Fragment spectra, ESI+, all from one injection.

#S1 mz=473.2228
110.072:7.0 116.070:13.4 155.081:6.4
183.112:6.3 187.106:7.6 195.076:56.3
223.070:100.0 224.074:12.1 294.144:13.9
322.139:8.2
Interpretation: Low-mass fragments fit 116.070 C5H10NO2+. RT = 3.1 min

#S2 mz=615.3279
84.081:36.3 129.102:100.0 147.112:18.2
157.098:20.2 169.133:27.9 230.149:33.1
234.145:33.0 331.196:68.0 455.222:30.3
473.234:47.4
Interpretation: Low-mass fragments fit 147.112 C6H15N2O2+, 84.081 C5H10N+. RT = 3.1 min

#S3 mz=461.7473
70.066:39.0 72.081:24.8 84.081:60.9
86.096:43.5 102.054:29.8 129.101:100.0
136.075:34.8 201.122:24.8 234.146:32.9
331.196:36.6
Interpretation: Low-mass fragments fit 86.096 C5H12N+, 84.081 C5H10N+, 72.081 C4H10N+, 70.066 C4H8N+. RT = 3.1 min

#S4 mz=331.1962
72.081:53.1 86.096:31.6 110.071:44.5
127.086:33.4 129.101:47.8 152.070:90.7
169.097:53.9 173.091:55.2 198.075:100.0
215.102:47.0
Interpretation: Tentatively Val-Asn-Val, CC(C)C(N)C(=O)NC(CC(N)=O)C(=O)NC(C(=O)O)C(C)C or a related isomer (C14H26N4O5, [M+H]+). Class: Polypeptides. (p = 0.51). RT = 3.1 min.
Ranked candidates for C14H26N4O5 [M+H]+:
- Val-Asn-Val, CC(C)C(N)C(=O)NC(CC(N)=O)C(=O)NC(C(=O)O)C(C)C: 32%
- something else: 68%
Peaks:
- 72.081 C4H10N+
- 86.096 C5H12N+
- 110.071 C5H8N3+
- 127.086 C6H11N2O+
- 129.101 C6H13N2O+
- 152.070 C8H10NO2+
- 169.097 C8H13N2O2+
- 173.091 C7H13N2O3+
- 198.075 C9H12NO4+
- 215.102 C9H15N2O4+

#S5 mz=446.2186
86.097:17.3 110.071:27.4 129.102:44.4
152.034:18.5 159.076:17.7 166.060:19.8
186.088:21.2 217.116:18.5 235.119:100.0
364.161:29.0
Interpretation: Low-mass fragments fit 159.076 C6H11N2O3+, 110.071 C5H8N3+, 86.097 C5H12N+. RT = 3.2 min

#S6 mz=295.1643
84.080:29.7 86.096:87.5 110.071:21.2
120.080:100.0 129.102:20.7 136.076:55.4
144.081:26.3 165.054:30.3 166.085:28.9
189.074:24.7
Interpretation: Tentatively H-Leu-Tyr-OH, CC(C)CC(N)C(=O)NC(Cc1ccc(O)cc1)C(=O)O or a related isomer (C15H22N2O4, [M+H]+). Class: Carboxylic acids and derivatives. (p = 0.64). RT = 3.1 min.
Ranked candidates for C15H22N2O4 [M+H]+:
- H-Leu-Tyr-OH, CC(C)CC(N)C(=O)NC(Cc1ccc(O)cc1)C(=O)O: 8%
- 2-(6-aminohexanoylamino)-3-(4-hydroxyphenyl)propanoic acid, NCCCCCC(=O)NC(Cc1ccc(O)cc1)C(=O)O: 3%
- something else: 89%
Peaks:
- 84.080 C5H10N+
- 86.096 C5H12N+
- 120.080 C8H10N+
- 129.102 C6H13N2O+
- 136.076 C8H10NO+
- 144.081 C10H10N+
- 165.054 C9H9O3+
- 166.085 C9H12NO2+

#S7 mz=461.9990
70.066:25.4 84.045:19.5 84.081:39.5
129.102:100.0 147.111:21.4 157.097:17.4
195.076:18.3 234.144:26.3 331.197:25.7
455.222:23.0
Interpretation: Low-mass fragments fit 84.081 C5H10N+, 84.045 C4H6NO+, 70.066 C4H8N+. RT = 3.1 min

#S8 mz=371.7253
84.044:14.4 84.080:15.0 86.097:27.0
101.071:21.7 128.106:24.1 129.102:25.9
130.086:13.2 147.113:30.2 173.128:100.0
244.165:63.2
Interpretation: Low-mass fragments fit 147.113 C6H15N2O2+, 129.102 C6H13N2O+, 101.071 C4H9N2O+, 86.097 C5H12N+, 84.080 C5H10N+, 84.044 C4H6NO+. RT = 3.2 min

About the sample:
Source: Acinonyx jubatus
Instrument: maXis
Preparation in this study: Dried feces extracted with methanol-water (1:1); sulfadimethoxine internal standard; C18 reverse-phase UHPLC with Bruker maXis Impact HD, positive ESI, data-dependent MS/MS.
Method: C18 positive ESI maXis
Material: feces
Health: healthy
Title: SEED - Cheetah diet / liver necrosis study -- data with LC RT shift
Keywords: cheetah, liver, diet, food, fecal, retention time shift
